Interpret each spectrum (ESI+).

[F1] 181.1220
  81.0698|23 C6H9+ loss of C5H8O2
  93.0698|28 C7H9+ loss of C4H8O2
  95.0856|42 C7H11+ loss of C4H6O2
  107.0855|111 C8H11+ loss of C3H6O2
  109.1012|14 C8H13+ loss of C3H4O2
  111.9684|77
  116.9717|14
  121.1010|65 C9H13+ loss of C2H4O2
  123.0803|33 C8H11O+ loss of C3H6O
  125.0597|17 C7H9O2+ loss of C4H8
  129.9788|19
  135.1166|184 C10H15+ loss of CH2O2
  139.0751|31 C8H11O2+ loss of C3H6
  140.0679|196
  145.1010|51 C11H13+ loss of 2 H2O
  157.9735|23
  163.1116|156 C11H15O+ loss of H2O
  181.1221|1000 C11H17O2+ precursor
Interpretation: [M+H]+ of C11H16O2, probably Dihydroactinidiolide, CC1(C)CCCC2(C)OC(=O)C=C12. Eluted at 3.8 min.
Candidates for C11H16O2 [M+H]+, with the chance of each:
Dihydroactinidiolide, CC1(C)CCCC2(C)OC(=O)C=C12 84%
not listed 16%

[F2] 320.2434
  81.0701|382 C6H9+
  93.0701|251 C7H9+
  95.0854|262 C7H11+
  99.0806|306 C6H11O+
  109.1011|277 C8H13+
  111.0804|251 C7H11O+
  121.1011|873 C9H13+ loss of C7H21NO5
  127.0754|207 C7H11O2+ loss of C9H23NO3
  133.1010|212 C10H13+ loss of C6H21NO5
  139.1117|316 C9H15O+ loss of C7H19NO4
  143.0703|400 C7H11O3+ loss of C9H23NO2
  151.1116|349 C10H15O+ loss of C6H19NO4
  167.1066|1000 C10H15O2+ loss of C6H19NO3
  185.1176|202
  203.1794|678 C15H23+ loss of CH11NO5
  231.1744|225 C16H23O+ loss of H11NO4
  249.1846|556 C16H25O2+ loss of H9NO3
  267.1955|319 C16H27O3+ loss of 2 H2O + NH3
Interpretation: Tentatively the lipid FA 16:1;O3 (C16H30O5, [M+NH4]+). Eluted at 3.3 min.

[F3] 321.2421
  105.0698|38
  107.0854|75 C8H11+
  119.0853|56 C9H11+
  121.1011|53 C9H13+
  133.1010|47 C10H13+ loss of C10H20O3
  135.0800|40
  135.1169|74 C10H15+ loss of C10H18O3
  145.1009|39
  147.1167|78 C11H15+ loss of C9H18O3
  149.0962|42 C10H13O+ loss of C10H20O2
  151.1115|39
  161.1327|57 C12H17+ loss of C8H16O3
  163.1114|129 C11H15O+ loss of C9H18O2
  175.1483|70 C13H19+ loss of C7H14O3
  191.1428|55 C13H19O+ loss of C7H14O2
  275.2369|261 C19H31O+ loss of CH2O2
  303.2317|1000 C20H31O2+ loss of H2O
  321.2423|39 C20H33O3+ precursor
Interpretation: Tentatively 12,15-Epoxy-13,14-dimethyloctadeca-12,14,16-trienoic acid, CC=Cc1oc(CCCCCCCCCCC(=O)O)c(C)c1C or a related isomer (C20H32O3, [M+H]+). Eluted at 4.4 min.
Candidates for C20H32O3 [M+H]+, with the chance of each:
12,15-Epoxy-13,14-dimethyloctadeca-12,14,16-trienoic acid, CC=Cc1oc(CCCCCCCCCCC(=O)O)c(C)c1C 58%
6-Oxocativic acid, CC1=CC(=O)C2C(C)(C)CCCC2(C)C1CCC(C)CC(=O)O 6%
not listed 36%

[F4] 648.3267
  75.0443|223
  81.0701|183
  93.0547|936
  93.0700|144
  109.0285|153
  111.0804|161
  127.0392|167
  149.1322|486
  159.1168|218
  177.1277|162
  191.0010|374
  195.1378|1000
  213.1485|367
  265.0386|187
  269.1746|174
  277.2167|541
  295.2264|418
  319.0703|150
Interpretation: By mass alone: 159.1168 C12H15+, 149.1322 C11H17+, 127.0392 C6H7O3+, 111.0804 C7H11O+, 109.0285 C6H5O2+, 93.0700 C7H9+, 93.0547 C3H9O3+, 81.0701 C6H9+, 75.0443 C3H7O2+. Eluted at 3.1 min.

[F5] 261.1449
  84.0445|46 C4H6NO+ loss of C7H15NO4
  84.0808|24
  84.9598|47
  86.0965|1000 C5H12N+ loss of C6H9NO5
  102.0551|31
  130.0500|37
  148.0604|259 C5H10NO4+ loss of C6H11NO
  196.8923|23
  197.1283|25
  214.9033|119
  229.0679|26
  261.1434|101 C11H21N2O5+ precursor
Interpretation: Likely Leu-Glu, CC(C)CC(N)C(=O)NC(CCC(=O)O)C(=O)O or a close isomer (C11H20N2O5, [M+H]+). Likely class: Carboxylic acids and derivatives. Eluted at 0.4 min.
Candidates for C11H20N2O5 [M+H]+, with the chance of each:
Leu-Glu, CC(C)CC(N)C(=O)NC(CCC(=O)O)C(=O)O 87%
not listed 13%

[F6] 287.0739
  130.1591|25
  143.0704|34 C7H11O3+ loss of C3H5NaO5
  193.0464|189 C8H10NaO4+ loss of C2H6O4
  211.0578|117 C8H12NaO5+ loss of C2H4O3
  213.0374|70 C7H10NaO6+ loss of C3H6O2
  287.0736|1000 C10H16NaO8+ precursor
Interpretation: Best ion formula, uncertain: C10H16NaO8+. Eluted at 2.6 min.

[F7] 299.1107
  88.9649|22
  127.0366|46 C4H8NaO3+ loss of C8H12O4
  195.0629|225 C8H12NaO4+ loss of C4H8O3
  211.0279|30
  212.0310|55
  213.0735|313 C8H14NaO5+ loss of C4H6O2
  230.0407|34
  299.1100|1000 C12H20NaO7+ precursor
Interpretation: [M+Na]+ of C12H20O7; best candidate, uncertain: 3R-[3R-(3R-Hydroxybutyryloxy)-butyryloxy)buteric acid, CC(O)CC(=O)OC(C)CC(=O)OC(C)CC(=O)O. Eluted at 2.8 min.
Candidates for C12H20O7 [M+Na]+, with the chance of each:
3R-[3R-(3R-Hydroxybutyryloxy)-butyryloxy)buteric acid, CC(O)CC(=O)OC(C)CC(=O)OC(C)CC(=O)O 70%
not listed 30%

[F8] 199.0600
  95.0491|192 C6H7O+ loss of C3H4O4
  100.0756|1000
  109.0283|104 C6H5O2+ loss of C3H6O3
  111.0439|39
  125.0022|25
  139.0388|981 C7H7O3+ loss of C2H4O2
  157.0493|42 C7H9O4+ loss of C2H2O
  167.0337|269 C8H7O4+ loss of CH4O
  199.0601|41 C9H11O5+ precursor
Interpretation: The ion is C9H11O5+. Eluted at 0.6 min.
Candidates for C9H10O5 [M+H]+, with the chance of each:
methyl 2-(2,4,6-trihydroxyphenyl)acetate, COC(=O)Cc1c(O)cc(O)cc1O 11%
methyl 2-(5-hydroxy-4-oxopyran-2-yl)propanoate, COC(=O)C(C)c1cc(=O)c(O)co1 3%
not listed 86%

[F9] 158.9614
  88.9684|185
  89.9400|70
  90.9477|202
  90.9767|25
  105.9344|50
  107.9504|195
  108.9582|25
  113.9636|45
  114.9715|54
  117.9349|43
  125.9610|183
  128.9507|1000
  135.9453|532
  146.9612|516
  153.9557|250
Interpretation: Likely inorganic or metal-containing ion. Eluted at 0.7 min.

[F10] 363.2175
  130.0651|147 C9H8N+
  144.0807|1000 C10H10N+
  161.1072|78 C10H13N2+
  175.0865|40 C10H11N2O+ loss of C12H16N2
  301.1334|38
  318.1599|425 C20H20N3O+ loss of C2H7N
Interpretation: Best ion formula, uncertain: C22H27N4O+. Eluted at 3.9 min.

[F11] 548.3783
  81.8784|17
  89.0235|30 C3H5O3+
  90.9726|17
  100.0756|150 C5H10NO+
  118.0863|154 C5H12NO2+
  118.9883|16
  138.0330|18
  190.1434|24 C9H20NO3+
  252.1440|266 C10H22NO6+
  279.2320|19 C18H31O2+
  337.2892|23 C25H37+
  355.1392|20
  414.3224|44 C23H44NO5+ loss of C5H10O4
  548.3788|1000 C28H54NO9+ precursor
Interpretation: Best ion formula, uncertain: C28H54NO9+. Eluted at 3.9 min.

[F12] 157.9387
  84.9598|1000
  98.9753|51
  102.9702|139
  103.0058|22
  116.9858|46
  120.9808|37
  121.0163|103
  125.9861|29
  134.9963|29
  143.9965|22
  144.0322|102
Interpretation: Likely inorganic or metal-containing ion. Eluted at 0.3 min.

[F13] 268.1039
  136.0617|1000 C5H6N5+ loss of C5H8O4
  152.0567|149 C5H6N5O+ loss of C5H8O3
  268.1038|104 C10H14N5O4+ precursor
Interpretation: [M+H]+ of C10H13N5O4; best candidate, uncertain: Adenosine, Nc1ncnc2c1ncn2C1OC(CO)C(O)C1O. Likely class: Purine nucleosides. Eluted at 0.5 min.
Candidates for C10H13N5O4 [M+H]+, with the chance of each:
Adenosine, Nc1ncnc2c1ncn2C1OC(CO)C(O)C1O 68%
not listed 32%

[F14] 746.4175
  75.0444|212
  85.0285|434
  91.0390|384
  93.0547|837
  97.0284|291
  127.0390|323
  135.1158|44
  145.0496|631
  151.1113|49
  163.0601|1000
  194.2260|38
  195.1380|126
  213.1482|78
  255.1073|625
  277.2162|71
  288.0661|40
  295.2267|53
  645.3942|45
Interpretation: By mass alone: 163.0601 C6H11O5+, 145.0496 C6H9O4+, 127.0390 C6H7O3+, 97.0284 C5H5O2+, 93.0547 C3H9O3+, 91.0390 C3H7O3+, 85.0285 C4H5O2+, 75.0444 C3H7O2+. Possible markers: 163.0601 (hexose oxonium). Eluted at 3.2 min.

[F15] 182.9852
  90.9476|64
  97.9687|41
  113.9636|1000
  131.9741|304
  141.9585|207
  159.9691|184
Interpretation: Likely inorganic or metal-containing ion. Eluted at 1.4 min.

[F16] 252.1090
  99.0440|22
  104.1069|28
  117.0544|47 C5H9O3+ loss of C5H5N5
  118.0863|44
  136.0617|1000 C5H6N5+ loss of C5H8O3
  139.0388|187 C7H7O3+ loss of C3H7N5
  167.0336|57
  199.0600|136
  252.1100|44 C10H14N5O3+ precursor
Interpretation: [M+H]+ of C10H13N5O3; best candidate, uncertain: Deoxyadenosine, Nc1ncnc2c1ncn2C1CC(O)C(CO)O1. Eluted at 0.5 min.
Candidates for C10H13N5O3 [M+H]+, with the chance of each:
Deoxyadenosine, Nc1ncnc2c1ncn2C1CC(O)C(CO)O1 53%
5'-deoxyadenosine, CC1OC(n2cnc3c(N)ncnc32)C(O)C1O 5%
not listed 42%

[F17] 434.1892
  110.0961|30 C7H12N+
  112.0394|55 C5H6NO2+
  112.1120|33 C7H14N+
  127.0866|117 C6H11N2O+
  159.0587|30 C6H11N2OS+
  169.0971|287 C8H13N2O2+
  183.1125|28 C9H15N2O2+
  201.0689|168
  235.0563|55 C8H15N2O2S2+ loss of C9H17N3O2
  240.1699|36 C12H22N3O2+ loss of C5H10N2O2S2
  267.1801|27
  289.1696|33 C12H25N4O2S+ loss of C5H7NO2S
  306.1306|49 C12H24N3O2S2+ loss of C5H8N2O2
  323.1577|124 C12H27N4O2S2+ loss of C5H5NO2
  392.1783|34 C15H30N5O3S2+ loss of C2H2O
  416.1769|81 C17H30N5O3S2+ loss of H2O
  417.1622|37 C17H29N4O4S2+ loss of NH3
  434.1887|1000 C17H32N5O4S2+ precursor
Interpretation: Ion C17H32N5O4S2+, likely [M+H]+ of C17H31N5O4S2; structure open. Likely class: Carboxylic acids and derivatives. Eluted at 0.4 min.

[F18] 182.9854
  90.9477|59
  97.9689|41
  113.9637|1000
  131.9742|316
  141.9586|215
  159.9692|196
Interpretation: Likely inorganic or metal-containing ion. Eluted at 0.8 min.

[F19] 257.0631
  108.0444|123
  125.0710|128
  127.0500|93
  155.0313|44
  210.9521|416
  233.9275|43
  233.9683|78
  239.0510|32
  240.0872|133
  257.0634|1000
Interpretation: Best ion formula, uncertain: C9H14NaO7+. A better scan would help confirm this. Eluted at 0.5 min.

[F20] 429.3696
  88.0757|38 C4H10NO+
  112.0757|58 C6H10NO+
  113.0707|42 C5H9N2O+
  114.0546|28 C5H8NO2+
  116.0705|395 C5H10NO2+
  121.1007|18 C9H13+
  131.0813|23 C5H11N2O2+
  140.1535|14
  146.9765|13
  158.0811|180 C7H12NO3+
  182.8359|19
  189.9512|15
  299.9261|15
  352.2832|104
  370.2941|224 C21H40NO4+ loss of C3H9N
  415.4755|14
  429.3689|1000 C24H49N2O4+ precursor
Interpretation: Best ion formula, uncertain: C24H49N2O4+. Likely class: Carboxylic acids and derivatives. Eluted at 4.4 min.

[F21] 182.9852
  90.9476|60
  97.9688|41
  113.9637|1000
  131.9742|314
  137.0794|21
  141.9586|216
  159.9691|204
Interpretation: Likely inorganic or metal-containing ion. Eluted at 0.5 min.

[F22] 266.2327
  115.1116|1000 C7H15O+ (piece *C(C)COCCCC)
  117.0905|297 C6H13O2+ (piece *CC(C)OCC(C)O)
  173.1535|938 C10H21O2+ (piece *C(C)COC(C)COCCCC)
  215.8823|58
  249.2062|499 C13H29O4+ loss of NH3
Interpretation: [M+NH4]+ of C13H28O4, probably Tri(propylene glycol) butyl ether, CCCCOCC(C)OCC(C)OCC(C)O. Eluted at 3.8 min.
Candidates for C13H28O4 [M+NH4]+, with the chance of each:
Tri(propylene glycol) butyl ether, CCCCOCC(C)OCC(C)OCC(C)O 71%
3-[3-(3-butoxypropoxy)propoxy]propan-1-ol, CCCCOCCCOCCCOCCCO 8%
not listed 21%

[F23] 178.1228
  91.0542|83 C7H7+ benzyl/tropylium
  105.0699|1000 C8H9+ (piece *CCc1ccccc1)
  119.0491|263 C8H7O+ loss of C3H9N
  122.0964|498 C8H12N+ (piece *NCCc1ccccc1)
  178.1225|646 C11H16NO+ precursor
Interpretation: [M+H]+ of C11H15NO, probably N-Phenethylpropionamide, CCC(=O)NCCc1ccccc1. Eluted at 3.1 min.
Candidates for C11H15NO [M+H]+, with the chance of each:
N-Phenethylpropionamide, CCC(=O)NCCc1ccccc1 77%
not listed 23%

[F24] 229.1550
  86.0966|538 C5H12N+ loss of C6H9NO3
  90.9478|23
  113.9636|22
  116.0706|1000 C5H10NO2+ loss of C6H11NO
  141.9588|27
  183.1127|29
  229.1547|107 C11H21N2O3+ precursor
Interpretation: Tentatively H-Ile-Pro-OH, CCC(C)C(N)C(=O)N1CCCC1C(=O)O or a related isomer (C11H20N2O3, [M+H]+). Likely class: Carboxylic acids and derivatives. Eluted at 1.0 min.
Candidates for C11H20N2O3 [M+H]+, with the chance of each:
H-Ile-Pro-OH, CCC(C)C(N)C(=O)N1CCCC1C(=O)O 18%
Leucylproline, CC(C)CC(N)C(=O)N1CCCC1C(=O)O 14%
not listed 68%

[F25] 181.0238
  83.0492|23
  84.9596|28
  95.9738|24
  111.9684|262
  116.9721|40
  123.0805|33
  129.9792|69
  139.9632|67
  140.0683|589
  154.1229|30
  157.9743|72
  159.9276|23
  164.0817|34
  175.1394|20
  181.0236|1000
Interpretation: Unknown. Eluted at 2.8 min.

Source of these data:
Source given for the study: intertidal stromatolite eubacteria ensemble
Instrument: Q Exactive
Preparation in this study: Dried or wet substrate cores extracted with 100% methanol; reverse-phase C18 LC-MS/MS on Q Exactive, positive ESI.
Sample metadata: extract: methanol (100%); material: stromatolite substrate core; core depth: bottom; setting: Middle of pool; time: day 2; method: C18 reverse phase, positive ESI, Q Exactive
Dataset: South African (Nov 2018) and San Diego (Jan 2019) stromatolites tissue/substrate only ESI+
